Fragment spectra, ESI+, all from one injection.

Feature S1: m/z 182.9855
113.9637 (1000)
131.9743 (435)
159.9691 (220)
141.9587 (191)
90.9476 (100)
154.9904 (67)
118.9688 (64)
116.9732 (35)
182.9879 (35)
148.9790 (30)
Likely inorganic or metal-containing ion. Eluted at 5.5 min.

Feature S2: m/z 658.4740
89.0597 (1000) <C4H9O2+>
133.0860 (649) <C6H13O3+>
117.0911 (498) <C6H13O2+>
102.0675 (382)
124.0807 (370)
80.0546 (313)
85.1013 (257) <C6H13+>
87.0443 (231) <C4H7O2+>
177.1119 (215) <C8H17O4+>
168.1074 (209)
146.0938 (169)
447.3466 (159)
115.0763 (120) <C6H11O2+>
190.1223 (101) <C12H16NO+>
Likely formula C32H64O12 ([M+NH4]+, ion C32H68NO12+). Eluted at 5.5 min.

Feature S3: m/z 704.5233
575.5035 (1000) <C37H67O4+>
576.5070 (486)
95.0856 (315) <C7H11+>
81.0701 (284) <C6H9+>
109.1012 (166) <C8H13+>
577.5137 (121)
169.0262 (117) <C4H10O5P+>
83.0856 (116) <C6H11+>
102.0676 (92)
123.1168 (91) <C9H15+>
117.0910 (85) <C6H13O2+>
85.1013 (84) <C6H13+>
97.1011 (65) <C7H13+>
124.0807 (65)
Likely formula C38H71O8P ([M+NH4]+, ion C38H75NO8P+). Eluted at 5.5 min.
Possible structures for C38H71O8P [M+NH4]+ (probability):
  0.30 CCCCCC=CCC=CCCCCCCCC(=O)OC(COC(=O)CCCCCCCCCCCCCCC)COP(=O)(O)OC
  0.04 CCCCCC=CCC=CCCCCCCCC(=O)OCC(COP(=O)(O)OC)OC(=O)CCCCCCCCCCCCCCC (in silico)
  0.66 not listed

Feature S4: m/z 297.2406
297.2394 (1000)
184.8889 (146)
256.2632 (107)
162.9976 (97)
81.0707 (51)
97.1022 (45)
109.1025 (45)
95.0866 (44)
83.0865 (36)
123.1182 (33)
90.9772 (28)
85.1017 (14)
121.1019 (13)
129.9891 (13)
Unassigned. Eluted at 5.5 min.

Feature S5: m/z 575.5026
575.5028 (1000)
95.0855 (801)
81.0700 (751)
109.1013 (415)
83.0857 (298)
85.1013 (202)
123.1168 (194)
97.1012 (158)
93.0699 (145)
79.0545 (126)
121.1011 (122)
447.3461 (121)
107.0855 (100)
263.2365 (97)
Tentative formulas, best first: C37H67O4+ 0.82. Assuming C37H67O4+: peaks explained: 447.3461 C28H47O4+, 263.2365 C18H31O+, 123.1168 C9H15+, 121.1011 C9H13+, 109.1013 C8H13+, 107.0855 C8H11+, 97.1012 C7H13+, 95.0855 C7H11+, 93.0699 C7H9+, 85.1013 C6H13+, 83.0857 C6H11+, 81.0700 C6H9+, 79.0545 C6H7+. Eluted at 5.5 min.

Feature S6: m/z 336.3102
89.0598 (1000)
151.0966 (702) <C6H15O4+>
133.0859 (309)
85.1013 (184) <C6H13+>
319.2935 (182)
95.0856 (179) <C7H11+>
83.0857 (165) <C6H11+>
184.8916 (146)
297.2394 (143)
81.0700 (129) <C6H9+>
97.1012 (104) <C7H13+>
109.1012 (101) <C8H13+>
123.1184 (98)
121.1026 (76)
Likely Triethylene Glycol Monododecyl Ether, CCCCCCCCCCCCOCCOCCOCCO or a close isomer (C18H38O4, [M+NH4]+). Eluted at 5.5 min.
Possible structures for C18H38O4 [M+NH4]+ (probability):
  0.76 Triethylene Glycol Monododecyl Ether, CCCCCCCCCCCCOCCOCCOCCO
  0.03 2-[2-[2-(3-methylundecoxy)ethoxy]ethoxy]ethanol, CCCCCCCCC(C)CCOCCOCCOCCO
  0.21 not listed

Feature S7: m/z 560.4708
143.0163 (1000) <C6H7O2S+>
329.2189 (194)
331.2737 (136)
115.0220 (109) <C5H7OS+>
266.8829 (104)
95.0863 (102) <C7H11+>
89.0061 (99) <C3H5OS+>
293.7715 (99)
146.0832 (98)
102.0683 (96)
121.0331 (93)
359.2049 (92)
396.9391 (91)
105.0706 (89) <C8H9+>
[M+NH4]+ of C32H62O4S; a weak lead is dodecyl 3-(3-oxo-3-tetradecoxypropyl)sulfanylpropanoate, CCCCCCCCCCCCCCOC(=O)CCSCCC(=O)OCCCCCCCCCCCC or something close to it. A better scan would help confirm this. Eluted at 5.5 min.
Possible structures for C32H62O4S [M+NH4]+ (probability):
  0.61 dodecyl 3-(3-oxo-3-tetradecoxypropyl)sulfanylpropanoate, CCCCCCCCCCCCCCOC(=O)CCSCCC(=O)OCCCCCCCCCCCC
  0.39 not listed

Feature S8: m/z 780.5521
184.0734 (1000)
146.9818 (428) <C2H5NaO4P+>
86.0965 (258) <C5H12N+>
597.4850 (156)
102.0676 (104)
117.0911 (99) <C6H13O2+>
721.4764 (92) <C39H71NaO8P+ loss of C3H9N>
124.0807 (79)
780.5504 (78) <C42H80NNaO8P+ (precursor)>
598.4888 (76)
133.0860 (65)
87.0441 (63) <C4H7O2+>
80.0546 (63)
89.0598 (59)
Tentative composition C42H80NNaO8P+. Likely class: Glycerophospholipids. Eluted at 5.5 min.

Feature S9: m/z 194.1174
194.1175 (1000) <C11H16NO2+ (precursor)>
135.0441 (508) <C8H7O2+ loss of C3H9N>
113.9637 (253)
131.9744 (144)
89.0598 (47)
136.0476 (46)
107.0492 (38) <C7H7O+ loss of C4H9NO>
178.0496 (31)
136.0868 (29)
149.0615 (26)
154.9922 (24)
135.0932 (17)
174.1296 (16)
Tentative composition C11H16NO2+. Eluted at 5.6 min.

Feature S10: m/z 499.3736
254.1388 (1000) <C13H20NO4+>
236.1284 (765) <C13H18NO3+>
190.1228 (261) <C12H16NO+>
310.2009 (184) <C17H28NO4+>
255.1427 (172)
208.1335 (166) <C12H18NO2+>
237.1317 (127)
163.1119 (123) <C11H15O+>
181.1226 (72) <C11H17O2+>
218.1178 (69) <C13H16NO2+>
107.0505 (53)
162.1279 (52) <C11H16N+>
311.2039 (52)
209.1204 (46)
Tentative composition C27H51N2O6+. Eluted at 5.7 min.

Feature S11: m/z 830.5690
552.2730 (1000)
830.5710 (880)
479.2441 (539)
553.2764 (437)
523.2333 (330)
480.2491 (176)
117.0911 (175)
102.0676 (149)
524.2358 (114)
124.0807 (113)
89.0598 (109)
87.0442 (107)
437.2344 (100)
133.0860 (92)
No confident match or formula. Eluted at 5.8 min.

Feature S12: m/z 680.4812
495.2659 (1000) <C30H40O4P+>
439.2032 (599) <C26H32O4P+>
551.3283 (438) <C34H48O4P+>
496.2692 (383)
607.3912 (379) <C38H56O4P+ loss of C4H11N>
383.1408 (349) <C22H24O4P+>
663.4537 (221) <C42H64O4P+ loss of NH3>
552.3317 (196)
608.3945 (189)
440.2066 (187)
327.0777 (143) <C18H16O4P+>
664.4573 (125)
384.1441 (93)
102.0676 (79)
[M+NH4]+ of C42H63O4P, probably Tris(2,4-di-tert-butylphenyl)phosphate, CC(C)(C)c1ccc(OP(=O)(Oc2ccc(C(C)(C)C)cc2C(C)(C)C)Oc2ccc(C(C)(C)C)cc2C(C)(C)C)c(C(C)(C)C)c1. Eluted at 5.9 min.
Possible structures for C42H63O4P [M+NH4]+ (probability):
  0.79 Tris(2,4-di-tert-butylphenyl)phosphate, CC(C)(C)c1ccc(OP(=O)(Oc2ccc(C(C)(C)C)cc2C(C)(C)C)Oc2ccc(C(C)(C)C)cc2C(C)(C)C)c(C(C)(C)C)c1
  0.21 not listed

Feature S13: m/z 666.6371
648.6297 (1000) <C42H82NO3+ loss of H2O>
262.2528 (637) <C18H32N+>
649.6328 (625)
280.2629 (507) <C18H34NO+>
298.2737 (429) <C18H36NO2+>
117.0911 (276) <C6H13O2+>
368.3893 (256) <C24H50NO+>
81.0701 (241) <C6H9+>
95.0856 (231) <C7H11+>
102.0677 (226)
124.0807 (209)
666.6431 (165) <C42H84NO4+ (precursor)>
80.0545 (161)
87.0442 (151) <C4H7O2+>
Likely formula C42H83NO4 ([M+H]+, ion C42H84NO4+). Eluted at 5.9 min.

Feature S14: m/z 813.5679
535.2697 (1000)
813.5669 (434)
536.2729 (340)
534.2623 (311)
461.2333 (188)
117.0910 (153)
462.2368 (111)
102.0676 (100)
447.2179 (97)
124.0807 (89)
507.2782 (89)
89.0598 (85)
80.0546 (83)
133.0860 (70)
Not annotated. Eluted at 6.0 min.

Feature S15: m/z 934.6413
415.1751 (1000) <C23H27O7+>
471.2374 (682) <C27H35O7+>
527.3001 (676) <C31H43O7+>
163.1117 (675) <C11H15O+>
219.1744 (575) <C15H23O+ from *Cc1cc(C(C)(C)C)c(O)c(C(C)(C)C)c1>
107.0491 (354) <C7H7O+ hydroxybenzyl>
83.0493 (298) <C5H7O+>
416.1785 (256)
149.0597 (244) <C9H9O2+>
528.3033 (240)
563.2275 (239)
581.2382 (229) <C32H37O10+>
472.2407 (210)
619.2902 (179)
[M+NH4]+ of C56H84O10, probably CC(C)(C)c1cc(CCC(=O)OCC(CO)(COC(=O)CCc2cc(C(C)(C)C)c(O)c(C(C)(C)C)c2)COC(=O)CCc2cc(C(C)(C)C)c(O)c(C(C)(C)C)c2)cc(C(C)(C)C)c1O. Eluted at 6.0 min.
Possible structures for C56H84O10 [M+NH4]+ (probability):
  0.75 CC(C)(C)c1cc(CCC(=O)OCC(CO)(COC(=O)CCc2cc(C(C)(C)C)c(O)c(C(C)(C)C)c2)COC(=O)CCc2cc(C(C)(C)C)c(O)c(C(C)(C)C)c2)cc(C(C)(C)C)c1O
  0.25 not listed

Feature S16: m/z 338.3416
338.3416 (1000) <C22H44NO+ (precursor)>
97.1013 (627) <C7H13+>
83.0857 (613) <C6H11+>
95.0856 (434) <C7H11+>
321.3151 (425) <C22H41O+ loss of NH3>
81.0701 (395) <C6H9+>
303.3041 (345) <C22H39+ loss of H2O + NH3>
135.1169 (344) <C10H15+>
109.1013 (294) <C8H13+>
111.1169 (288) <C8H15+>
121.1012 (266) <C9H13+>
149.1326 (245) <C11H17+>
114.0914 (210) <C6H12NO+>
100.0758 (193) <C5H10NO+>
Likely formula C22H43NO ([M+H]+, ion C22H44NO+). Eluted at 6.2 min.

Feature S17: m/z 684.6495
282.2787 (1000) <C18H36NO+>
666.6398 (742) <C42H84NO4+ loss of H2O>
264.2684 (526) <C18H34N+>
667.6429 (405)
300.2890 (290) <C18H38NO2+>
283.2821 (207)
648.6292 (136) <C42H82NO3+ loss of 2 H2O>
252.2684 (120) <C17H34N+>
265.2517 (116) <C18H33O+>
86.0601 (113) <C4H8NO+>
649.6326 (81)
265.2726 (79)
270.2787 (76) <C17H36NO+>
95.0855 (75) <C7H11+>
Likely formula C42H85NO5 ([M+H]+, ion C42H86NO5+). Eluted at 6.4 min.

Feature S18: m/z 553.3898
313.1801 (1000) <C15H30NaO3S+>
553.3895 (466) <C30H58NaO5S+ (precursor)>
314.1833 (196)
263.1979 (49) <C15H28NaO2+>
315.1777 (38)
Likely formula C30H58O5S ([M+Na]+, ion C30H58NaO5S+). Eluted at 6.6 min.
Possible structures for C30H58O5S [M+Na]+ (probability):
  0.37 Didodecyl 3,3'-sulphinylbispropionate, CCCCCCCCCCCCOC(=O)CC[S+]([O-])CCC(=O)OCCCCCCCCCCCC
  0.63 not listed

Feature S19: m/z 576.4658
105.0005 (1000) <C3H5O2S+>
85.1013 (135) <C6H13+>
345.2096 (128)
97.1012 (118) <C7H13+>
111.1168 (100) <C8H15+>
531.4073 (93) <C30H59O5S+ loss of C2H7N>
123.0110 (88) <C3H7O3S+>
273.1880 (64) <C15H29O2S+>
447.3467 (54)
291.1983 (51) <C15H31O3S+>
83.0857 (42) <C6H11+>
77.0058 (39)
532.4117 (37)
106.9964 (32)
Likely formula C32H62O5S ([M+NH4]+, ion C32H66NO5S+). Eluted at 6.6 min.
Possible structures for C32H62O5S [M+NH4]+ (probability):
  0.19 CCCCCCCCCCCCCCOC(=O)CCS(=O)CCC(=O)OCCCCCCCCCCCC (in silico)
  0.81 not listed

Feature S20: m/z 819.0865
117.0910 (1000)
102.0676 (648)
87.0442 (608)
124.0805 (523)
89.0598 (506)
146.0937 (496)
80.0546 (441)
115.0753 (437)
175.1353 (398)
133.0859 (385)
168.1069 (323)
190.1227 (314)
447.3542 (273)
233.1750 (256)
Unknown. Eluted at 6.6 min.

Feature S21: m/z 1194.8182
219.1745 (1000) <C15H23O+ from *Cc1cc(C(C)(C)C)c(O)c(C(C)(C)C)c1>
563.2277 (612)
163.1118 (369) <C11H15O+>
619.2902 (278)
675.3528 (247) <C40H51O9+>
731.4154 (213) <C44H59O9+>
564.2311 (207)
107.0491 (205) <C7H7O+ hydroxybenzyl>
729.2905 (187) <C41H45O12+>
220.1777 (141)
732.4186 (114)
149.0597 (112) <C9H9O2+>
205.1224 (111) <C13H17O2+>
415.1752 (110) <C23H27O7+>
[M+NH4]+ of C73H108O12, probably Antioxidant 1010, CC(C)(C)c1cc(CCC(=O)OCC(COC(=O)CCc2cc(C(C)(C)C)c(O)c(C(C)(C)C)c2)(COC(=O)CCc2cc(C(C)(C)C)c(O)c(C(C)(C)C)c2)COC(=O)CCc2cc(C(C)(C)C)c(O)c(C(C)(C)C)c2)cc(C(C)(C)C)c1O. Eluted at 6.8 min.
Possible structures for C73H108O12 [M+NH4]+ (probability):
  0.84 Antioxidant 1010, CC(C)(C)c1cc(CCC(=O)OCC(COC(=O)CCc2cc(C(C)(C)C)c(O)c(C(C)(C)C)c2)(COC(=O)CCc2cc(C(C)(C)C)c(O)c(C(C)(C)C)c2)COC(=O)CCc2cc(C(C)(C)C)c(O)c(C(C)(C)C)c2)cc(C(C)(C)C)c1O
  0.16 not listed

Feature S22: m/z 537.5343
282.2781 (1000) <C18H36NO+>
281.2946 (297) <C18H37N2+>
283.2818 (230)
299.3050 (227) <C18H39N2O+>
537.5358 (63) <C34H69N2O2+ (precursor)>
300.3084 (55)
282.2493 (48)
282.2357 (35)
[M+H]+ of C34H68N2O2; a weak lead is N-[2-(hexadecanoylamino)ethyl]hexadecanamide, CCCCCCCCCCCCCCCC(=O)NCCNC(=O)CCCCCCCCCCCCCCC or something close to it. Eluted at 7.0 min.
Possible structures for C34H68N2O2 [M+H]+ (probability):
  0.68 N-[2-(hexadecanoylamino)ethyl]hexadecanamide, CCCCCCCCCCCCCCCC(=O)NCCNC(=O)CCCCCCCCCCCCCCC
  0.32 not listed

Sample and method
Species: Zea mays
Instrument: Q-Exactive
Preparation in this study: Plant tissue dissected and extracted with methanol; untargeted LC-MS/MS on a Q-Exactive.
Material: corn plant tissue
Treatment: untreated control
Extract: methanol
Title: Corn-Bacillus Interaction V
MassIVE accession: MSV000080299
